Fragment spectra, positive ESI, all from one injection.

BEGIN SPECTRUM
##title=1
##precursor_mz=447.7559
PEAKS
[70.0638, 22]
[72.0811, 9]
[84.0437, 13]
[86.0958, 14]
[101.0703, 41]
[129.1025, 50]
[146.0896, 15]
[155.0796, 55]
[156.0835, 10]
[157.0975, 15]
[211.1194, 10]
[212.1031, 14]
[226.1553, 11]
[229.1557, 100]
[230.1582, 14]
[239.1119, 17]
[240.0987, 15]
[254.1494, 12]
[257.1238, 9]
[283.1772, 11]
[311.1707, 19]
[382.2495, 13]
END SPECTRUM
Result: Small ions: 129.1025 C6H13N2O+, 101.0703 C4H9N2O+, 86.0958 C5H12N+, 84.0437 C4H6NO+, 72.0811 C4H10N+. RT 3.8 min.

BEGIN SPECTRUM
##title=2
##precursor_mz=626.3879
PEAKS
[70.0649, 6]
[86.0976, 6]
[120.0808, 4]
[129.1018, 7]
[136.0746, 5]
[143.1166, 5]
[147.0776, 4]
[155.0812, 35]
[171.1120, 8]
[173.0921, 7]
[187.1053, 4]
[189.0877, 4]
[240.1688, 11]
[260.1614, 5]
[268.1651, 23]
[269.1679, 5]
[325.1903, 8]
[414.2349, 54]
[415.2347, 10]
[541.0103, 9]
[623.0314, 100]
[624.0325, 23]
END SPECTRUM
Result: Small ions: 155.0812 C7H11N2O2+, 70.0649 C4H8N+. RT 3.8 min.

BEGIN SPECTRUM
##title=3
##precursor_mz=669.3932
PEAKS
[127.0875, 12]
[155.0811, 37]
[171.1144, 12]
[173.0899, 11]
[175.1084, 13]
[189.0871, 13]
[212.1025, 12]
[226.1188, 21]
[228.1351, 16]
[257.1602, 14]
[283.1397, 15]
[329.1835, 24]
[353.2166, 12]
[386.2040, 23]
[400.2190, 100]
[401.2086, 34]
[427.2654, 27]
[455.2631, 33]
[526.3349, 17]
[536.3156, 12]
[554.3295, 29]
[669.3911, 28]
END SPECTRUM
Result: Unknown. RT 3.8 min.

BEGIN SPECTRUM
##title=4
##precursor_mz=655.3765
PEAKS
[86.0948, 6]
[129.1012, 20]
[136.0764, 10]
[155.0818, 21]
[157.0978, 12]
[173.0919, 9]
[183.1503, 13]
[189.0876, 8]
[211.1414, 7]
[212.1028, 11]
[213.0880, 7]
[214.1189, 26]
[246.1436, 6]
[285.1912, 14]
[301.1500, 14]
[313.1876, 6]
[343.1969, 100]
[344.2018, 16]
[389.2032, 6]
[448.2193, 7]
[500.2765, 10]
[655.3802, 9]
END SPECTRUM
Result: Unassigned. RT 3.8 min.

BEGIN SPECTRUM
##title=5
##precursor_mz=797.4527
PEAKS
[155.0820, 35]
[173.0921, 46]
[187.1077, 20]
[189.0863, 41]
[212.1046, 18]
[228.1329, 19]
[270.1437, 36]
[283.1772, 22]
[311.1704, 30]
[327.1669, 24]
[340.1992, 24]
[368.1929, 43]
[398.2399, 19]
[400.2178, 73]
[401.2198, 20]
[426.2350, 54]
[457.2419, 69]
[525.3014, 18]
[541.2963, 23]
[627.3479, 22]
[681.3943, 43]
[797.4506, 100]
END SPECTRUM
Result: Unknown. RT 3.8 min.

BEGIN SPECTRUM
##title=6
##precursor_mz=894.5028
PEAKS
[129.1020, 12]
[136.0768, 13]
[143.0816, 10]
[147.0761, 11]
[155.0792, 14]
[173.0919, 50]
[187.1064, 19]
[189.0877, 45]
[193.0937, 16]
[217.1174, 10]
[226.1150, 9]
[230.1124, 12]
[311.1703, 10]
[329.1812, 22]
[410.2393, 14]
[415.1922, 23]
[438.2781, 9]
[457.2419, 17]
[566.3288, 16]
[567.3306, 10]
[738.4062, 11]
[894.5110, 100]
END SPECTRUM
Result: Small ions: 147.0761 C5H11N2O3+. RT 3.9 min.

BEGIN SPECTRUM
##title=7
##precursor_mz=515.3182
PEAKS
[72.0806, 27] C4H10N+
[86.0960, 38] C5H12N+
[129.1027, 29] C6H13N2O+
[143.1175, 99] C7H15N2O+
[157.0975, 28] C7H13N2O2+
[171.1121, 59] C8H15N2O2+
[183.1117, 27] C9H15N2O2+
[186.1246, 47]
[197.1653, 58] C11H21N2O+
[214.1188, 40] C9H16N3O3+
[225.1591, 31] C12H21N2O2+
[228.1341, 39] C10H18N3O3+
[231.1706, 26] C11H23N2O3+
[257.1599, 39] C11H21N4O3+
[267.1431, 15]
[271.1396, 34] C11H19N4O4+
[282.1802, 25] C14H24N3O3+
[285.1556, 81] C12H21N4O4+
[338.2190, 15] C16H28N5O3+
[356.2284, 100] C16H30N5O4+
[357.2338, 16]
[384.2223, 27] C17H30N5O5+
END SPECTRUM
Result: Tentative composition C23H43N6O7+. Confidence 0.54. RT 3.9 min.

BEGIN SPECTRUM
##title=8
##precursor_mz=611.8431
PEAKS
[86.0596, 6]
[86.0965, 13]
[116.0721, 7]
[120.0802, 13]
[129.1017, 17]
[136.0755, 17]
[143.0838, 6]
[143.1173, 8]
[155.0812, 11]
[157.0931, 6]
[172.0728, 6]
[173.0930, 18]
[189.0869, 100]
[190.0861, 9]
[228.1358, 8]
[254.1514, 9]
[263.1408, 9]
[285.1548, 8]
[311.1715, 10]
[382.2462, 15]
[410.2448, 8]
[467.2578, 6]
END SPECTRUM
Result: Small ions: 136.0755 C8H10NO+, 120.0802 C8H10N+, 86.0965 C5H12N+, 86.0596 C4H8NO+. RT 4.0 min.

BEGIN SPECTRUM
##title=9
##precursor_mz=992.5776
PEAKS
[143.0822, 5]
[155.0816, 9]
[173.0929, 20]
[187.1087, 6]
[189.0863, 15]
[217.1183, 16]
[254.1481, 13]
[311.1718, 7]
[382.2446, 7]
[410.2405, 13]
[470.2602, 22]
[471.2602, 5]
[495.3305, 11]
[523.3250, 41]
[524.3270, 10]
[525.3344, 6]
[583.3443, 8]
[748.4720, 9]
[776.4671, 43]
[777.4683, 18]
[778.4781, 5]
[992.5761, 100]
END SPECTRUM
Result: No confident match or formula. RT 4.1 min.

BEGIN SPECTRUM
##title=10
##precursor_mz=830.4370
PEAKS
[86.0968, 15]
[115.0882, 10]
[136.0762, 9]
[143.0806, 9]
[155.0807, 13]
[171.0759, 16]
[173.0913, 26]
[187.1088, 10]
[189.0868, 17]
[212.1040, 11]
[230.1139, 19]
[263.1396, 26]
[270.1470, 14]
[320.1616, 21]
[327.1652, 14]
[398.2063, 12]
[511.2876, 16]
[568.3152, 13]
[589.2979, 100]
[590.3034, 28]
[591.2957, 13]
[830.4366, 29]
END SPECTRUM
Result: Small ions: 173.0913 C7H13N2O3+, 171.0759 C7H11N2O3+, 143.0806 C6H11N2O2+, 136.0762 C8H10NO+, 86.0968 C5H12N+. RT 4.1 min.

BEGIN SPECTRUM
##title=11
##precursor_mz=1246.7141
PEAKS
[129.0992, 5]
[173.0907, 12] C7H13N2O3+
[187.1113, 7] C13H15O+
[189.0851, 14]
[329.1823, 10]
[382.2479, 6] C23H32N3O2+
[410.2378, 21]
[411.2397, 10]
[481.3128, 9]
[509.3081, 15]
[510.3082, 9]
[582.3236, 11]
[663.3733, 5]
[665.3953, 5]
[738.4135, 51]
[739.4266, 9]
[762.4482, 16]
[918.5444, 28]
[919.5648, 10]
[1171.7061, 5]
[1172.6852, 6]
[1246.7147, 100] precursor
END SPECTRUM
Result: Tentative composition C57H96N15O16+. Confidence 0.76. RT 4.1 min.

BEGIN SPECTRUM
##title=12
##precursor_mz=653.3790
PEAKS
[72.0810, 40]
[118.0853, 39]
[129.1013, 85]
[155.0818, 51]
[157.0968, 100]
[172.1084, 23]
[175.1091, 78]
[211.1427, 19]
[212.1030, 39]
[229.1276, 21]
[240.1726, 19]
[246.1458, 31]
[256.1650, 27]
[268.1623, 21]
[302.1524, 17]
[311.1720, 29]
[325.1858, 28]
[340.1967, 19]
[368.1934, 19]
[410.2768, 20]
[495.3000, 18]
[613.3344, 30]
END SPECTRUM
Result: Small ions: 118.0853 C5H12NO2+, 72.0810 C4H10N+. RT 4.3 min.

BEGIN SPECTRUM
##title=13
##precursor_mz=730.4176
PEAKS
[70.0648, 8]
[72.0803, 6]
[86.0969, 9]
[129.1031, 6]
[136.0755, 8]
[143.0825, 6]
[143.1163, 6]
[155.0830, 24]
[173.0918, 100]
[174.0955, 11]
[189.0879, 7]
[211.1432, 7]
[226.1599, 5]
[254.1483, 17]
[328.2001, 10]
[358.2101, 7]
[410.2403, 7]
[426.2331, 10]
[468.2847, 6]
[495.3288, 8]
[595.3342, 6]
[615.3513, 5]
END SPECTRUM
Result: Small ions: 136.0755 C8H10NO+, 86.0969 C5H12N+, 72.0803 C4H10N+, 70.0648 C4H8N+. RT 4.3 min.

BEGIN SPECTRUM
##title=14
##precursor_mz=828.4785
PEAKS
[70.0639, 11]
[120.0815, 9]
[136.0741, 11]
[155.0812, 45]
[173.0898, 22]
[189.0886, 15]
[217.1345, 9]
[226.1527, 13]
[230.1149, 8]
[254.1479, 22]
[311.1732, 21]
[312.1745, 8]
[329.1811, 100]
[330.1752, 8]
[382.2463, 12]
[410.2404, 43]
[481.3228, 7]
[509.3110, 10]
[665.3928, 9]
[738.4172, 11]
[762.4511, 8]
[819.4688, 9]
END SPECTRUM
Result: Small ions: 155.0812 C7H11N2O2+. RT 4.4 min.

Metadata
Organism: Acinonyx jubatus
Mass spectrometer: maXis
Preparation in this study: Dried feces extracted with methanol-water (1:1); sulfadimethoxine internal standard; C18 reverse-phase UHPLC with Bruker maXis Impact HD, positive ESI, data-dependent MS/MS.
Material: feces
Method: C18 positive ESI maXis
Treatment: diet change to new meat diet
Time: DAY 2
Health: healthy
Data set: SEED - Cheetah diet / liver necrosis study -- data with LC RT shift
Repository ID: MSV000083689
